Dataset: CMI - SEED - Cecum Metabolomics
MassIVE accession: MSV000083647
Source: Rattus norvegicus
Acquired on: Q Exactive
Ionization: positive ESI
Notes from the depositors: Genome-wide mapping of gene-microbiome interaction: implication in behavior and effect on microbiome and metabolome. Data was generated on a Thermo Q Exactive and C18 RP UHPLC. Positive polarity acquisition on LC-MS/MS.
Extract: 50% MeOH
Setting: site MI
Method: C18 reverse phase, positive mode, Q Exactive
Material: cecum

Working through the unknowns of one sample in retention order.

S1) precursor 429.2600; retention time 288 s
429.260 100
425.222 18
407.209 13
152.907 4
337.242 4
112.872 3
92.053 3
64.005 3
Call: Best ion formula, uncertain: C24H38NaO5+. A better scan would help confirm this.

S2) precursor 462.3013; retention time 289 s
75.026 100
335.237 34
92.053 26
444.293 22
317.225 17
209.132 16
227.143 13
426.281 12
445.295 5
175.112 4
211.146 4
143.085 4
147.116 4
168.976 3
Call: [M+H-H2O]+ of C27H45NO4S; best candidate, uncertain: CSCCNC(=O)CCC(C)C1CCC2C3C(=O)CC4CC(O)CCC4(C)C3CC(O)C12C.
Peak formulas, by exact mass: 444.293: C27H42NO2S+ loss of H2O | 426.281: C27H40NOS+ loss of 2 H2O | 335.237: C24H31O+ | 317.225: C24H29+ | 227.143: C16H19O+ | 209.132: C16H17+ | 92.053: C3H10NS+ | 75.026: C3H7S+
Candidates for C27H45NO4S [M+H-H2O]+, with the chance of each: CSCCNC(=O)CCC(C)C1CCC2C3C(=O)CC4CC(O)CCC4(C)C3CC(O)C12C (0.57) | not listed (0.43)

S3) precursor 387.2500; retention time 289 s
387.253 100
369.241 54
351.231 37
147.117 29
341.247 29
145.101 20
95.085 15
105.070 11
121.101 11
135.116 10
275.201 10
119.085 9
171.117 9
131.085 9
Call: Small ions: 171.117 C13H15+, 147.117 C11H15+, 145.101 C11H13+, 135.116 C10H15+, 131.085 C10H11+, 121.101 C9H13+, 119.085 C9H11+, 105.070 C8H9+, 95.085 C7H11+. No formula scored well. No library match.

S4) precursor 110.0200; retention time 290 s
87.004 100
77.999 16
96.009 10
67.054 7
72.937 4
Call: Probably not a sample metabolite as such: magnesium adduct ion, MgC2H4N3O+. A better scan would help confirm this.

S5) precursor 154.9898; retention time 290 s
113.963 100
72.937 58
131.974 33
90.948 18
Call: Likely inorganic or metal-containing ion.

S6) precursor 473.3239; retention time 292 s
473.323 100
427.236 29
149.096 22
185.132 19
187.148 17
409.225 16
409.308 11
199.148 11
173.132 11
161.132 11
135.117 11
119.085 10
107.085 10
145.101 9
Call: Best ion formula, uncertain: C29H45O5+. A better scan would help confirm this.
Peak formulas, by exact mass: 473.323: precursor | 409.308: C28H41O2+ loss of CH2O2 + H2O | 199.148: C15H19+ | 187.148: C14H19+ | 185.132: C14H17+ | 173.132: C13H17+ | 161.132: C12H17+ | 149.096: C10H13O+ | 145.101: C11H13+ | 135.117: C10H15+ | 119.085: C9H11+ | 107.085: C8H11+

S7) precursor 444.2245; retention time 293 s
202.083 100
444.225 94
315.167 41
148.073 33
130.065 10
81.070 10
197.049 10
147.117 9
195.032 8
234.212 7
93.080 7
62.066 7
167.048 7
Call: Best ion formula, uncertain: C25H31N3NaO3+.
Peak formulas, by exact mass: 444.225: precursor | 315.167: C16H24N2NaO3+ | 202.083: C10H13NNaO2+ | 167.048: C12H7O+ | 148.073: C7H11NNaO+ | 147.117: C11H15+ | 130.065: C9H8N+ | 81.070: C6H9+

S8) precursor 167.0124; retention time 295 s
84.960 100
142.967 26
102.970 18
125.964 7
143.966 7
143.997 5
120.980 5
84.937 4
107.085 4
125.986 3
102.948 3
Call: Likely inorganic or metal-containing ion.

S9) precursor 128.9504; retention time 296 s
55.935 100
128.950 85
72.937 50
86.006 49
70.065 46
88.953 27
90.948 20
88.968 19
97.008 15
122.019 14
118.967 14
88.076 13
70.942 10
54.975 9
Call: Probably not a sample metabolite as such: iron adduct ion, FeC2H3NO2+. A better scan would help confirm this.

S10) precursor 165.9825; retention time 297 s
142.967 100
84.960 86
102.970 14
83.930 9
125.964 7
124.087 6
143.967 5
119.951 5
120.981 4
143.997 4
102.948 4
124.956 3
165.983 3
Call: Likely inorganic or metal-containing ion.

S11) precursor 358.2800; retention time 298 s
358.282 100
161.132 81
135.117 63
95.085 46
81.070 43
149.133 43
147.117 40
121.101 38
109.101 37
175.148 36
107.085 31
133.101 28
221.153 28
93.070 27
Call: Small ions: 149.133 C11H17+, 147.117 C11H15+, 135.117 C10H15+, 133.101 C10H13+, 121.101 C9H13+, 109.101 C8H13+, 107.085 C8H11+, 95.085 C7H11+, 93.070 C7H9+, 81.070 C6H9+. No formula scored well. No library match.

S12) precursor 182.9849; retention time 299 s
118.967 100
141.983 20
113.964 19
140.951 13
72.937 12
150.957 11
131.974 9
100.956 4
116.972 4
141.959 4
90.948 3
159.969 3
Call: Likely inorganic or metal-containing ion.

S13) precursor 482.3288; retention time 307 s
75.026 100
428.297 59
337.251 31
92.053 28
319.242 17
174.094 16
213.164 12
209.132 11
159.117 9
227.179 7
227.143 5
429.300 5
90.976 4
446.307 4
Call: [M+H]+ of C27H47NO4S; best candidate, uncertain: CSCCNC(=O)CCC(C)C1CCC2C3C(O)CC4CC(O)CCC4(C)C3CC(O)C12C. Likely class: Steroids and steroid derivatives.
Peak formulas, by exact mass: 446.307: C27H44NO2S+ loss of 2 H2O | 428.297: C27H42NOS+ loss of 3 H2O | 337.251: C24H33O+ | 319.242: C24H31+ | 227.179: C17H23+ | 227.143: C16H19O+ | 213.164: C16H21+ | 209.132: C16H17+ | 174.094: C8H16NOS+ | 159.117: C12H15+ | 92.053: C3H10NS+ | 75.026: C3H7S+
Candidates for C27H47NO4S [M+H]+, with the chance of each: CSCCNC(=O)CCC(C)C1CCC2C3C(O)CC4CC(O)CCC4(C)C3CC(O)C12C (0.52) | CSCCNC(=O)CCC(C)C1CCC2C3C(O)C(O)C4CC(O)CCC4(C)C3CCC12C (0.23) | not listed (0.25)

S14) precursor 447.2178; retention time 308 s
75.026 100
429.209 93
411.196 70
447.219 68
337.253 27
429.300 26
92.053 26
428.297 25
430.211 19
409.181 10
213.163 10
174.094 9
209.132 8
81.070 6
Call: Precursor loses 2 H2O to 411.196. Small ions: 81.070 C6H9+. No formula scored well. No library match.

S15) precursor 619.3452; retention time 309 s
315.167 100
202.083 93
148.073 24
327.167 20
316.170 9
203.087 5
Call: Likely Stercobilinogen, CCC1C(=O)NC(Cc2[nH]c(Cc3[nH]c(CC4NC(=O)C(C)C4CC)c(C)c3CCC(=O)O)c(CCC(=O)O)c2C)C1C (C33H48N4O6, [M+Na]+).
Peak formulas, by exact mass: 202.083: C10H13NNaO2+ | 148.073: C7H11NNaO+
Candidates for C33H48N4O6 [M+Na]+, with the chance of each: Stercobilinogen, CCC1C(=O)NC(Cc2[nH]c(Cc3[nH]c(CC4NC(=O)C(C)C4CC)c(C)c3CCC(=O)O)c(CCC(=O)O)c2C)C1C (0.77) | not listed (0.23)

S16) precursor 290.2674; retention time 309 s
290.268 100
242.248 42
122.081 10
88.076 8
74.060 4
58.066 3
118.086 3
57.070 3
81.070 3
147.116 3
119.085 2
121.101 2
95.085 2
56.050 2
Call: C16H36NO3+; most likely C16H35NO3 as [M+H]+. No structure assigned. Likely class: Organonitrogen compounds.
Peak formulas, by exact mass: 290.268: precursor | 242.248: C15H32NO+ loss of CH4O2 | 147.116: C11H15+ | 122.081: C4H12NO3+ | 121.101: C9H13+ | 119.085: C9H11+ | 118.086: C5H12NO2+ | 95.085: C7H11+ | 88.076: C4H10NO+ | 81.070: C6H9+ | 74.060: C3H8NO+ | 58.066: C3H8N+ | 57.070: C4H9+ | 56.050: C3H6N+
Candidates for C16H35NO3 [M+H]+, with the chance of each: N,N-bis(2-hydroxyethyl)dodecan-1-amine oxide, CCCCCCCCCCCC[N+]([O-])(CCO)CCO (0.49) | not listed (0.51)

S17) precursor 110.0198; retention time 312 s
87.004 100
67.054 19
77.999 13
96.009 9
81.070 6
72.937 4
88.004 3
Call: No formula scored well. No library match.

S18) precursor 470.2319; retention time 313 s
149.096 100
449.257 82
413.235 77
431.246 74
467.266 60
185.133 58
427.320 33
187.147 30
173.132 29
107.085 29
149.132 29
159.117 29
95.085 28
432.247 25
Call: Small ions: 173.132 C13H17+, 159.117 C12H15+, 149.132 C11H17+, 149.096 C10H13O+, 107.085 C8H11+, 95.085 C7H11+. No formula scored well. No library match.

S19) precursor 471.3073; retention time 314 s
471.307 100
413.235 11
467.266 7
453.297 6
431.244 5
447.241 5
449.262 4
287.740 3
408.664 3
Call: Best ion formula, uncertain: C27H44NaO5+. A better scan would help confirm this.

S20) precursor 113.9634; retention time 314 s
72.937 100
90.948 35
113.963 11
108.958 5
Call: Probably not a sample metabolite as such: iron adduct ion, FeC2H4NO+.

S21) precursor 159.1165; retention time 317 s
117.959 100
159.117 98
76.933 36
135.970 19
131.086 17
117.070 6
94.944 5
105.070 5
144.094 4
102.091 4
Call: The ion is C12H15+. A better scan would help confirm this. Much of the strong signal is not assigned to this ion.

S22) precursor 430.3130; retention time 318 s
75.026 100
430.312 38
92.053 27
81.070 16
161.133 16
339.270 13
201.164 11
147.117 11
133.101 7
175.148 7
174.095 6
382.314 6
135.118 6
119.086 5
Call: C27H44NOS+; most likely C27H47NO3S as [M+H-2H2O]+. No structure assigned.
Peak formulas, by exact mass: 430.312: precursor | 339.270: C21H39OS+ loss of C6H5N | 201.164: C15H21+ | 175.148: C13H19+ | 174.095: C8H16NOS+ | 161.133: C12H17+ | 147.117: C11H15+ | 135.118: C10H15+ | 133.101: C10H13+ | 119.086: C9H11+ | 92.053: C3H10NS+ | 81.070: C6H9+ | 75.026: C3H7S+
Candidates for C27H47NO3S [M+H-2H2O]+, with the chance of each: CSCCNC(=O)CCC(C)C1CCC2C3C(O)CC4CC(O)CCC4(C)C3CCC12C (0.24) | CSCCNC(=O)CCC(C)C1CCC2C3CC(O)C4CC(O)CCC4(C)C3CCC12C (in silico) (0.11) | CSCCNC(=O)CCC(C)C1CCC2C3CCC4CC(O)CCC4(C)C3CC(O)C12C (0.04) | not listed (0.61)

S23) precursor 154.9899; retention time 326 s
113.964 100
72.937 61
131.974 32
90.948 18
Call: Likely inorganic or metal-containing ion.

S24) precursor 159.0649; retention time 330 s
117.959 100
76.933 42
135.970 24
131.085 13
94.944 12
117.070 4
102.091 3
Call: Likely inorganic or metal-containing ion.

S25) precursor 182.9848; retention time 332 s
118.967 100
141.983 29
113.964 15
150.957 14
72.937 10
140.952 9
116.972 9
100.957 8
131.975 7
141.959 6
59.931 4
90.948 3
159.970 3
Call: Likely inorganic or metal-containing ion.

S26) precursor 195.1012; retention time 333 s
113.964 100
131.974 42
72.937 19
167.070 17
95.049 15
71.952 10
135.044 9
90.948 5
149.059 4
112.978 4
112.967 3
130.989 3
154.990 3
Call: C11H15O3+; most likely C11H14O3 as [M+H]+. No structure assigned. Much of the strong signal is not assigned to this ion.

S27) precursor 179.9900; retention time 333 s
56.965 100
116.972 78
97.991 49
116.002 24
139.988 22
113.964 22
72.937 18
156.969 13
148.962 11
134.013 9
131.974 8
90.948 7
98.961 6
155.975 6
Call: Likely inorganic or metal-containing ion.

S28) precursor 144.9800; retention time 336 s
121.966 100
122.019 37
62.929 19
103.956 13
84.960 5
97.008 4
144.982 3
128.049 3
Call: Likely inorganic or metal-containing ion.

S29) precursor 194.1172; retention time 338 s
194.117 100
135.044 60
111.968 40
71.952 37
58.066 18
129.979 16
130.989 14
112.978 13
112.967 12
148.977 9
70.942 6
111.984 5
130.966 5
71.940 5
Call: C11H16NO2+; most likely C11H16NO2 as [M]+. No structure assigned.
